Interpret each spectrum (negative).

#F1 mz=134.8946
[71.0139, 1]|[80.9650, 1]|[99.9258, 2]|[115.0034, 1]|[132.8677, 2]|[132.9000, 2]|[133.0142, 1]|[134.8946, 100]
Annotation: Likely inorganic or metal-containing ion. Elutes at 0.2 min. CE 30.

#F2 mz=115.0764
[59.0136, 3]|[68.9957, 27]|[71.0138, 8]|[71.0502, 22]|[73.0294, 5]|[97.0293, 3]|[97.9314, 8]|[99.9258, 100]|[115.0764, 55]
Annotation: C6H11O2-; most likely C6H12O2 as [M-H]-. No structure assigned. The spectrum may be mixed. Elutes at 0.1 min. CE 30.

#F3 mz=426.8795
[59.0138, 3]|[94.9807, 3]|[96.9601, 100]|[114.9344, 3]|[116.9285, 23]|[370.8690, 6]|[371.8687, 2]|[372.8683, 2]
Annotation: Likely inorganic or metal-containing ion. Elutes at 0.2 min. CE 30.

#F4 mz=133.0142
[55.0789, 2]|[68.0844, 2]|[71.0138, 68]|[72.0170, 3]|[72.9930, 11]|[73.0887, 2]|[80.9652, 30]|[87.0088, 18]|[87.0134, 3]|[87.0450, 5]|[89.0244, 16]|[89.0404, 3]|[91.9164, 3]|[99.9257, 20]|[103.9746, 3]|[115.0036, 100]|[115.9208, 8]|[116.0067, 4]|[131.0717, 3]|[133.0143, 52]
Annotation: The ion is C4H5O5-. This scan alone may not settle the call. The spectrum may be mixed. Elutes at 0.2 min. CE 30.
Assigned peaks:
133.0143 = C4H5O5- (precursor)
115.0036 = C4H3O4- (loss of H2O)
89.0244 = C3H5O3- (loss of CO2)
87.0088 = C3H3O3- (loss of CH2O2)
72.9930 = C2HO3- (loss of C2H4O2)
71.0138 = C3H3O2- (loss of CH2O3)

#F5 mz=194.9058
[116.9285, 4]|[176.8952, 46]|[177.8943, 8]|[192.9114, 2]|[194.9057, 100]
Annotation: Likely inorganic or metal-containing ion. Elutes at 0.2 min. CE 30.

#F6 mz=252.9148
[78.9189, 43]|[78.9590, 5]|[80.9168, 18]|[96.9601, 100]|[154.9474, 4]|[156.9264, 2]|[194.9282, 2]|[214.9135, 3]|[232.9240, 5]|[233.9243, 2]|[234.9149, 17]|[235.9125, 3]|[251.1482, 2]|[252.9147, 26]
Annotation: Likely inorganic or metal-containing ion. The spectrum may be mixed. Elutes at 0.1 min. CE 30.

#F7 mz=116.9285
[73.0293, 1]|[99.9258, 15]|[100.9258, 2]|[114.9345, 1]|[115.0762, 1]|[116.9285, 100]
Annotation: Likely inorganic or metal-containing ion. This scan alone may not settle the call. Elutes at 0.2 min. CE 30.

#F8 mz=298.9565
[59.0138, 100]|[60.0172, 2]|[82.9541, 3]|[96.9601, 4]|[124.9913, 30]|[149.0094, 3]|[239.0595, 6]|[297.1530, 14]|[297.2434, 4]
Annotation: By mass alone: 59.0138 C2H3O2-. Tentative formulas, best first: C9H9Cl2O5S-, score 0.08. The spectrum may be mixed. Elutes at 0.2 min. CE 30.

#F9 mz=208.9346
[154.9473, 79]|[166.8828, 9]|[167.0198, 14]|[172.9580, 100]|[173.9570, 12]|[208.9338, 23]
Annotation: Likely inorganic or metal-containing ion. Elutes at 0.2 min. CE 30.

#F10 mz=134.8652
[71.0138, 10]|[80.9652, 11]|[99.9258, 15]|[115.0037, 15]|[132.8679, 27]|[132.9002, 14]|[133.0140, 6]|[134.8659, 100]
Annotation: No confident match or formula. The spectrum may be mixed. Elutes at 0.1 min. CE 30.

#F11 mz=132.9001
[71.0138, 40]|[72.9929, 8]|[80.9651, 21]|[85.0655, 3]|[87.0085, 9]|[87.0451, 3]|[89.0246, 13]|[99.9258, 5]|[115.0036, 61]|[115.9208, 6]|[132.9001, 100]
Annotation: No confident match or formula. The spectrum may be mixed. Elutes at 0.2 min. CE 30.

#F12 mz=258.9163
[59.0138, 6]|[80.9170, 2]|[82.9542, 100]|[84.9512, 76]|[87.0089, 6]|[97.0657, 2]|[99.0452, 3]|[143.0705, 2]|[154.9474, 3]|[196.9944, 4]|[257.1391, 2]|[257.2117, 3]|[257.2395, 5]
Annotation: Not annotated. Elutes at 0.2 min. CE 30.

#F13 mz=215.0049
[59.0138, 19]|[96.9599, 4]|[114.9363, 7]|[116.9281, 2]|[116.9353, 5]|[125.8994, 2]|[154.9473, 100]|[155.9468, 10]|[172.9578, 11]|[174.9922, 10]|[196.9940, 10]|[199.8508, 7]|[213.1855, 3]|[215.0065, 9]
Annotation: Mass differences fit C3H6 to 172.9578. Tentative formulas, best first: C5H11O5S2-, score 0.55. If right, neutral C5H12O5S2, [M-H]-. If C5H11O5S2-: fragments: 196.9940 C5H9O4S2-, 172.9578 C2H5O5S2-, 154.9473 C2H3O4S2-, 59.0138 C2H3O2-. Elutes at 0.2 min. CE 30.

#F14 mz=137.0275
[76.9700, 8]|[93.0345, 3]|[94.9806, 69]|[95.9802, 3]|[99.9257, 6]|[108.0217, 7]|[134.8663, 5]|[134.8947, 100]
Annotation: Likely inorganic or metal-containing ion. The spectrum may be mixed. Elutes at 0.2 min. CE 30.

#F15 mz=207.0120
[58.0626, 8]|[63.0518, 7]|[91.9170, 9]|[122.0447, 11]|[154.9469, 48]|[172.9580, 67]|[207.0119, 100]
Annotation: Ion formula probably C10H7O3S-. This scan alone may not settle the call. Some main peaks are unassigned, so the spectrum may be mixed. Elutes at 0.2 min. CE 30.

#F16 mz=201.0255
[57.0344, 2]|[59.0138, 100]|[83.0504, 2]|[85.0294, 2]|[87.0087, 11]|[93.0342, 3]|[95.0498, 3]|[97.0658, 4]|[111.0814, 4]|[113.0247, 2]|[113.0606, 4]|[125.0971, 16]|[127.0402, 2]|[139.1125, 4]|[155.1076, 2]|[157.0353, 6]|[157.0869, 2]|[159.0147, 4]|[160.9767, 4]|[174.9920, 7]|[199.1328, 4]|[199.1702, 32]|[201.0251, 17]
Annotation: Unassigned. The spectrum may be mixed. Elutes at 0.1 min. CE 30.

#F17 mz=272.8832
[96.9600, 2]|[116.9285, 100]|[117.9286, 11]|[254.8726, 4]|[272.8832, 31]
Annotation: Likely inorganic or metal-containing ion. Elutes at 0.2 min. CE 30.

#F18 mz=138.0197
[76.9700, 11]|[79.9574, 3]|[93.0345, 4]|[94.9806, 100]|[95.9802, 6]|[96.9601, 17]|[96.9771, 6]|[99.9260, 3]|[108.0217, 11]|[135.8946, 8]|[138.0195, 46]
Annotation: The ion is C6H4NO3-. Elutes at 0.1 min. CE 30.

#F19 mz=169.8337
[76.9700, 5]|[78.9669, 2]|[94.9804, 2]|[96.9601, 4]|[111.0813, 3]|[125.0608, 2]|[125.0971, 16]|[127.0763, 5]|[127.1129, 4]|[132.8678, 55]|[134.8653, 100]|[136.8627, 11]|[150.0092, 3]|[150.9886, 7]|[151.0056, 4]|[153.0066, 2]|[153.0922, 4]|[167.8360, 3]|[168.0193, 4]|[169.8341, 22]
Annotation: Unknown. Elutes at 0.2 min. CE 30.

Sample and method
Source: Homo sapiens
MS platform: Thermo Q Exactive Orbitrap
Study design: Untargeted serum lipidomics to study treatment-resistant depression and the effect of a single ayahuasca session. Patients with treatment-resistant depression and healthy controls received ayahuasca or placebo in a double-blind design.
Treatment: placebo
Material: blood serum
Clinical group: treatment-resistant depression
Run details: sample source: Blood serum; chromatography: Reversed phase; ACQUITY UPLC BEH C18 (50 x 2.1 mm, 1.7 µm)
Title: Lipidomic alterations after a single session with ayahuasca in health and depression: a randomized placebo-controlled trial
